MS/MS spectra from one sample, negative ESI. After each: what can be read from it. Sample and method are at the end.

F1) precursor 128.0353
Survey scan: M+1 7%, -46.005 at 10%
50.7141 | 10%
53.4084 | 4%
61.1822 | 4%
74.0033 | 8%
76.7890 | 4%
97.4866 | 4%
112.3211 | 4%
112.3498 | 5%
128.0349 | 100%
The ion is C5H6NO3-. A better scan would help confirm this. Observed at 374 s. CE 35.

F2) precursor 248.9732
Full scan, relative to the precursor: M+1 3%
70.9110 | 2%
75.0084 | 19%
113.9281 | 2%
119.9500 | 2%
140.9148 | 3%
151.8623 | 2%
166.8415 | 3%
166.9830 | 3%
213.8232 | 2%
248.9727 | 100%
Likely inorganic or metal-containing ion. (p = 0.65). Observed at 374 s. CE 35.

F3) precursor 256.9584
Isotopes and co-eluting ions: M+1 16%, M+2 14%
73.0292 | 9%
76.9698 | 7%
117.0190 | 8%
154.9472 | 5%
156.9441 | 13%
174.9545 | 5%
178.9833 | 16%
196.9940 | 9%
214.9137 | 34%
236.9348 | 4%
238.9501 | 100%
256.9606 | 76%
Likely inorganic or metal-containing ion. (p = 0.80). Observed at 374 s. CE 35.

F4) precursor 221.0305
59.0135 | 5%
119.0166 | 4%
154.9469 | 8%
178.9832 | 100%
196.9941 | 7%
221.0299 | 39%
Likely inorganic or metal-containing ion. A better scan would help confirm this. (p = 0.78). Observed at 393 s. CE 35.

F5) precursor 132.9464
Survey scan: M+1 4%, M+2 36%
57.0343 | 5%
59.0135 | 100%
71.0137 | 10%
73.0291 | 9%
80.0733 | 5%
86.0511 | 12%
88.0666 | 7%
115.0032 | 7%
No confident match or formula. Observed at 394 s. CE 35.

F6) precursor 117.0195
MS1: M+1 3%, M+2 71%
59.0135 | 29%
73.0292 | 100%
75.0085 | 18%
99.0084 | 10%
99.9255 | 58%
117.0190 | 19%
[M-H]- of C4H6O4; best candidate, uncertain: Succinic acid, O=C(O)CCC(=O)O. (p = 0.63). Observed at 401 s. CE 35.
Assigned peaks: 59.0135: C2H3O2-; 73.0292: C3H5O2-; 75.0085: C2H3O3-; 99.0084: C4H3O3-; 117.0190: precursor
Ranked candidates for C4H6O4 [M-H]-: Succinic acid, O=C(O)CCC(=O)O: 63%; not listed: 37%

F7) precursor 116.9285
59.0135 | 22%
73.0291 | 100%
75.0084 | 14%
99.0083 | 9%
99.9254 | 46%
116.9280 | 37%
No annotation. The spectrum may be mixed. Observed at 402 s. CE 35.

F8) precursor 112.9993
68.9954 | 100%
Tentative composition C3HN2O3-. A better scan would help confirm this. Some main peaks are unassigned, so the spectrum may be mixed. The spectrum may be mixed. Observed at 402 s. CE 35.

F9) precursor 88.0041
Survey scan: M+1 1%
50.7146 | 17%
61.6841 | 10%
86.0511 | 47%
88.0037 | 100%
The ion is C2H2NO3-. A better scan would help confirm this. Observed at 407 s. CE 35.

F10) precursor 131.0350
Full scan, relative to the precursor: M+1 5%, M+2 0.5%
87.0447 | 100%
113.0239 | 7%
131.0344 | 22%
[M-H]- of C5H8O4; best candidate, uncertain: Glutaric acid, O=C(O)CCCC(=O)O. (p = 0.65). Observed at 410 s. CE 35.
Assigned peaks: 87.0447: C4H7O2-; 113.0239: C5H5O3-; 131.0344: precursor
Ranked candidates for C5H8O4 [M-H]-: Glutaric acid, O=C(O)CCCC(=O)O: 65%; Methylsuccinic acid, CC(CC(=O)O)C(=O)O: 4%; 2-hydroxy-2-methyl-3-oxobutanoic acid, CC(=O)C(C)(O)C(=O)O: 3%; not listed: 28%

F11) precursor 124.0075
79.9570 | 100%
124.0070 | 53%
Likely Taurine, NCCS(=O)(=O)O (C2H7NO3S, [M-H]-). (p = 0.90) The spectrum may be mixed. Observed at 412 s. CE 35.
Ranked candidates for C2H7NO3S [M-H]-: Taurine, NCCS(=O)(=O)O: 90%; not listed: 10%

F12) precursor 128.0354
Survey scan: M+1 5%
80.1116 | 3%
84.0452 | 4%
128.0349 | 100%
The ion is C5H6NO3-. A better scan would help confirm this. (p = 0.96). Observed at 414 s. CE 35.
Assigned peaks: 84.0452: C4H6NO-; 128.0349: precursor

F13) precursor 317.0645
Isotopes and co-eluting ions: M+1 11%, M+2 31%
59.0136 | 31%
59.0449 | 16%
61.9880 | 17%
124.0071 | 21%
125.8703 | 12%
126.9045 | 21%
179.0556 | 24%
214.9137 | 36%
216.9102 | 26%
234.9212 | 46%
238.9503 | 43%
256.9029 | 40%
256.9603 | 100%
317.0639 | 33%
Likely inorganic or metal-containing ion. (p = 0.80). Observed at 414 s. CE 35.

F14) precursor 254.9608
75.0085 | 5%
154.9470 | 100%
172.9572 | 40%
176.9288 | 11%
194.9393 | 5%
Likely inorganic or metal-containing ion. (p = 0.80). Observed at 415 s. CE 35.

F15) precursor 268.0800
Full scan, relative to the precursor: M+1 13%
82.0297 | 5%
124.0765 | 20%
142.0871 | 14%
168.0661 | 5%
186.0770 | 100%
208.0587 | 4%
Low-mass fragments fit 168.0661 C8H10NO3-, 142.0871 C7H12NO2-, 124.0765 C7H10NO-. Observed at 415 s. CE 35.

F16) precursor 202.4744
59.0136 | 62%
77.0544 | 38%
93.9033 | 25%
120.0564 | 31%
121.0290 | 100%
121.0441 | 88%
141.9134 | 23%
Likely multiply charged ion. Another ion of the same compound would help confirm this. (p = 0.90) The spectrum may be mixed. Observed at 420 s. CE 35.

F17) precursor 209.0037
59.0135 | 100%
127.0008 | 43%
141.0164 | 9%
Likely salt cluster ion: C5H7O6Na2-. (p = 0.97). Observed at 420 s. CE 35.

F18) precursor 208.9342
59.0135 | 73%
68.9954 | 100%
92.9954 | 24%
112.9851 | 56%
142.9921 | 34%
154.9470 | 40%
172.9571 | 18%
Precursor loses HCl to 172.9571. Observed at 448 s. CE 35.

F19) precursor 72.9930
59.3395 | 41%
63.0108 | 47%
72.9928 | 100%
Tentative composition C2HO3-. Another ion of the same compound would help confirm this. Observed at 454 s. CE 35.

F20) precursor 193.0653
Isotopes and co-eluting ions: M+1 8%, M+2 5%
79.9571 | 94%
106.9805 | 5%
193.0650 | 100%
Likely 2-piperazin-1-ylethanesulfonic acid, O=S(=O)(O)CCN1CCNCC1 (C6H14N2O3S, [M-H]-). (p = 0.73). Observed at 468 s. CE 35.
Assigned peaks: 106.9805: C2H3O3S-; 193.0650: precursor
Ranked candidates for C6H14N2O3S [M-H]-: 2-piperazin-1-ylethanesulfonic acid, O=S(=O)(O)CCN1CCNCC1: 73%; not listed: 27%

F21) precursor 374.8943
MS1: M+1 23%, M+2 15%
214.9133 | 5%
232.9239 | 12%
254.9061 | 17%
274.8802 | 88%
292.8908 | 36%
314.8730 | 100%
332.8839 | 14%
Likely inorganic or metal-containing ion. (p = 0.80). Observed at 469 s. CE 35.

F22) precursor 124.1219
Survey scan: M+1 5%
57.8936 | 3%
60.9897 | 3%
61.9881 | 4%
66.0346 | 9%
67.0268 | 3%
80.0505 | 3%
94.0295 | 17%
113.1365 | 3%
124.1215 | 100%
No annotation. Observed at 488 s. CE 35.

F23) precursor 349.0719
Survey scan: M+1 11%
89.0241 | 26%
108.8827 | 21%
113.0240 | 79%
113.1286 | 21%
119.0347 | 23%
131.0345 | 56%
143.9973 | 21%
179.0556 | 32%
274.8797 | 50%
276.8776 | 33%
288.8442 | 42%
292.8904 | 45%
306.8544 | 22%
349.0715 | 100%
Low-mass fragments fit 131.0345 C5H7O4-, 119.0347 C4H7O4-, 113.0240 C5H5O3-, 89.0241 C3H5O3-. Observed at 489 s. CE 35.

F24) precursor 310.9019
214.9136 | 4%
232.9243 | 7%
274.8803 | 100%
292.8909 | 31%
Precursor loses H2O to 292.8909, 2 H2O to 274.8803. Observed at 496 s. CE 35.

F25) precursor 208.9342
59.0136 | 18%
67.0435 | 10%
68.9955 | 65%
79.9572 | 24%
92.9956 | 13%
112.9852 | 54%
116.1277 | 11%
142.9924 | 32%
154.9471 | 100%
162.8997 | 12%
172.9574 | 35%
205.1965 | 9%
Precursor loses HCl to 172.9574. Observed at 497 s. CE 35.

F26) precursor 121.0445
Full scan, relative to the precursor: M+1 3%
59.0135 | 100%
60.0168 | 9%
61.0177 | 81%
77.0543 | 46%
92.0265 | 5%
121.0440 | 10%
Precursor loses CO2 to 77.0543. Observed at 500 s. CE 35.

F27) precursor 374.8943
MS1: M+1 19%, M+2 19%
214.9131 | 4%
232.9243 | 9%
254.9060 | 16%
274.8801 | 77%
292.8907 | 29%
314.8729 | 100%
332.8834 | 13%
Likely inorganic or metal-containing ion. (p = 0.80). Observed at 500 s. CE 35.

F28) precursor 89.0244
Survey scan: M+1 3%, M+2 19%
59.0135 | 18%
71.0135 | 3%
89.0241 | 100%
Likely formula C3H6O3 ([M-H]-, ion C3H5O3-). (p = 0.99). Observed at 503 s. CE 35.
Assigned peaks: 59.0135: C2H3O2-; 71.0135: C3H3O2-; 89.0241: precursor
Ranked candidates for C3H6O3 [M-H]-: Glyceraldehyde, O=CC(O)CO: 18%; 3-hydroxypropionic acid, O=C(O)CCO: 16%; Lactic acid, CC(O)C(=O)O: 5%; not listed: 61%

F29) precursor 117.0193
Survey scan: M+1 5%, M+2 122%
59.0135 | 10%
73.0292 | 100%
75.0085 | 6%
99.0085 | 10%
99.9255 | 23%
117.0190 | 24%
[M-H]- of C4H6O4; best candidate, uncertain: Succinic acid, O=C(O)CCC(=O)O. (p = 0.63). Observed at 508 s. CE 35.
Assigned peaks: 59.0135: C2H3O2-; 73.0292: C3H5O2-; 75.0085: C2H3O3-; 99.0085: C4H3O3-; 117.0190: precursor
Ranked candidates for C4H6O4 [M-H]-: Succinic acid, O=C(O)CCC(=O)O: 63%; not listed: 37%

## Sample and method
Organism or sample type: Homo sapiens
Acquired on: Thermo Orbitrap Fusion Lumos Tribrid
Preparation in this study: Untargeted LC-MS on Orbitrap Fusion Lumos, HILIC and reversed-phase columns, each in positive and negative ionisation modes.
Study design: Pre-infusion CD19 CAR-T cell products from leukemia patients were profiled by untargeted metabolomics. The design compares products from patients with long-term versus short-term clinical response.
Method: HILIC negative mode
Material: pre-infusion CD19 CAR-T cells
Clinical group: leukemia
Sample metadata: sample source: CAR-T cells
Dataset: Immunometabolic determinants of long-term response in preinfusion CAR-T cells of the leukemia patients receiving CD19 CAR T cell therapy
